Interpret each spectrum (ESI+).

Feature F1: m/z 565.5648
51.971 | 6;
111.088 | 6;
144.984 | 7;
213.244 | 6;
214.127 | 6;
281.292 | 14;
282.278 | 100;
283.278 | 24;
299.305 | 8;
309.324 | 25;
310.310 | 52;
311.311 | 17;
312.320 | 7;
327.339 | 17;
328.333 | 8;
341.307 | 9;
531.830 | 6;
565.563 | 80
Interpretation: Tentatively N-[2-(hexadecanoylamino)ethyl]octadecanamide, CCCCCCCCCCCCCCCCCC(=O)NCCNC(=O)CCCCCCCCCCCCCCC or a related isomer (C36H72N2O2, [M+H]+). A better scan would help confirm this. (p = 0.68). tR 863 s.
Fragment ions: 281.292 C18H37N2+ | 282.278 C18H36NO+ | 299.305 C18H39N2O+ | 309.324 C20H41N2+ | 310.310 C20H40NO+ | 327.339 C20H43N2O+ | 565.563 C36H73N2O2+ (precursor)
Chance of each structure for C36H72N2O2 [M+H]+: N-[2-(hexadecanoylamino)ethyl]octadecanamide, CCCCCCCCCCCCCCCCCC(=O)NCCNC(=O)CCCCCCCCCCCCCCC, p=68% | something else, p=32%

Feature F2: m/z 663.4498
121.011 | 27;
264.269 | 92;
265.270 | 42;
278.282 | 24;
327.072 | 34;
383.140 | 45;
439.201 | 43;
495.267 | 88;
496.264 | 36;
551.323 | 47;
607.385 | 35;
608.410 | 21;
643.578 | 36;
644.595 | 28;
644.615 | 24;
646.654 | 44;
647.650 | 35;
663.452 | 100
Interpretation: Ion formula probably C42H64O4P+. A better scan would help confirm this. Much of the strong signal is not assigned to this ion. tR 812 s.

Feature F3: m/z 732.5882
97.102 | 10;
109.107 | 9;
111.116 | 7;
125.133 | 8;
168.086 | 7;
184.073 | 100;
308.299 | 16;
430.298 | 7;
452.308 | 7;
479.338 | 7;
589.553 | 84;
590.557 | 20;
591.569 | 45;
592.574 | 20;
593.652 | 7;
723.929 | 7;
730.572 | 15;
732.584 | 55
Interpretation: Ion formula probably C41H83NO7P+. A better scan would help confirm this. (p = 0.66). tR 753 s.
Fragment ions: 97.102 C7H13+ | 111.116 C8H15+ | 125.133 C9H17+ | 184.073 C5H15NO4P+ | 452.308 C22H47NO6P+ | 589.553 C39H73O3+ | 591.569 C39H75O3+ | 732.584 C41H83NO7P+ (precursor)

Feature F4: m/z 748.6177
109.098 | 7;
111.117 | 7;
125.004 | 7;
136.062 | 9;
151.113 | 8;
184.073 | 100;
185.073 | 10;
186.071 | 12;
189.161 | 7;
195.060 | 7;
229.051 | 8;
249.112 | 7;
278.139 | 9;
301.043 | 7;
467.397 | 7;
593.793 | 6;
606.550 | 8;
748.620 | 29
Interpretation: Tentatively the lipid PC O-34:0 (C42H86NO7P, [M+H]+). (p = 0.57). tR 768 s.
Fragment ions: 111.117 C8H15+ | 136.062 C4H10NO4+ | 151.113 C10H15O+ | 184.073 C5H15NO4P+ | 249.112 C14H17O4+ | 748.620 C42H87NO7P+ (precursor)

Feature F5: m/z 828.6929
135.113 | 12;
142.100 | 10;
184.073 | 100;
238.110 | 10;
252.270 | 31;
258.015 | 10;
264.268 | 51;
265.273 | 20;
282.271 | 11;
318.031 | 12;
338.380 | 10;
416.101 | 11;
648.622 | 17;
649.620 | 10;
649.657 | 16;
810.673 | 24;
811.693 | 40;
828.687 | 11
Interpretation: Neutral losses: H2O to 810.673, C6H12O6 to 648.622. No confident formula. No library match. tR 725 s.

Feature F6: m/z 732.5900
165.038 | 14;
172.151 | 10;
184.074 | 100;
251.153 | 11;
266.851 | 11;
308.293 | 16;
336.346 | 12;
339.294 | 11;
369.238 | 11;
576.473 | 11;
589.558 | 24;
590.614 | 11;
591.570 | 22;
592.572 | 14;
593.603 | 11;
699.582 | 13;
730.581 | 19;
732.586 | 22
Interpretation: Ion formula probably C41H83NO7P+. (p = 0.57). tR 712 s.
Fragment ions: 308.293 C20H38NO+ | 576.473 C32H67NO5P+ | 589.558 C39H73O3+ | 591.570 C39H75O3+

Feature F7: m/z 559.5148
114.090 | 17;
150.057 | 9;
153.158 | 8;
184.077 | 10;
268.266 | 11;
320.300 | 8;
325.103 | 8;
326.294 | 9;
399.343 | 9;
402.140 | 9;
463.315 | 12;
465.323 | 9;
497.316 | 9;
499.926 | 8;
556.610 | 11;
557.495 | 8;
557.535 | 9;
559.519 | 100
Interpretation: Ion formula probably C34H68N2NaO2+. Another ion of the same compound would help confirm this. tR 804 s.

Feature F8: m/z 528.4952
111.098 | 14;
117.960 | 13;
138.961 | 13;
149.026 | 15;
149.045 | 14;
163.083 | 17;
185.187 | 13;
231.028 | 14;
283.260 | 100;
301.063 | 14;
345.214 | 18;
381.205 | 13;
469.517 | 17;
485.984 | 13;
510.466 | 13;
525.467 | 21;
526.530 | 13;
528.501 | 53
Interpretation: Candidate ion formulas, none certain: C32H66NO4+ (score 0.08, explains 40%). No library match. tR 854 s.

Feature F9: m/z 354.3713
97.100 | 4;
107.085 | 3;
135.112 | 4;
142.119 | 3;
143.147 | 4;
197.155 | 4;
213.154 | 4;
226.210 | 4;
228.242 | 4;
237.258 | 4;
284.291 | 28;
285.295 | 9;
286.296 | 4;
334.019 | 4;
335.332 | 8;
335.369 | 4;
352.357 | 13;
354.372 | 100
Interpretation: Ion formula probably C23H48NO+. tR 819 s.

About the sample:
Source given for the study: mixed oral bacterial isolates
Acquired on: maXis
Run details: material: biofilm extract; medium: SHI medium with sucrose
Dataset: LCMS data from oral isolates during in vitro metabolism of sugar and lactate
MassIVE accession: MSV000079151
